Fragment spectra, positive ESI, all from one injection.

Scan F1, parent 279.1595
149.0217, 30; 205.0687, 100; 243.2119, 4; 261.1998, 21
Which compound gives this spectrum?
Ion formula C16H23O4+; adduct and structure open. This scan alone may not settle the call. Some main peaks are unassigned, so the spectrum may be mixed. It comes off at 5.8 min.

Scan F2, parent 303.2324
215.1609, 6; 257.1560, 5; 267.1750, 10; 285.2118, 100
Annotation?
Ion formula probably C20H31O2+. This scan alone may not settle the call. Some main peaks are unassigned, so the spectrum may be mixed. It comes off at 5.8 min.

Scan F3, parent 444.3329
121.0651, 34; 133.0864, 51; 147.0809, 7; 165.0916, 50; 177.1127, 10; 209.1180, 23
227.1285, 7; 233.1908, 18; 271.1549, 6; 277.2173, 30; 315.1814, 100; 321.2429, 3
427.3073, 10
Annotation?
[M+NH4]+ of C24H42O6, probably CC(C)(C)CC(C)(C)c1ccc(OCCOCCOCCOCCOCCO)cc1. Likely class: Benzene and substituted derivatives. Estimated probability 0.71. It comes off at 6.0 min.
Ranked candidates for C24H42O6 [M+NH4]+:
  0.71 CC(C)(C)CC(C)(C)c1ccc(OCCOCCOCCOCCOCCO)cc1
  0.04 CCCCCC(C)(C)c1ccc(OCCOCCOCCOCCOCCO)cc1
  0.25 other

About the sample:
Organism: Homo sapiens
Acquired on: LTQ Velos ETD
Method: lipidomics LC-MS/MS positive mode
Clinical group: reference population (no known metabolic disease)
Material: cerebrospinal fluid
Title: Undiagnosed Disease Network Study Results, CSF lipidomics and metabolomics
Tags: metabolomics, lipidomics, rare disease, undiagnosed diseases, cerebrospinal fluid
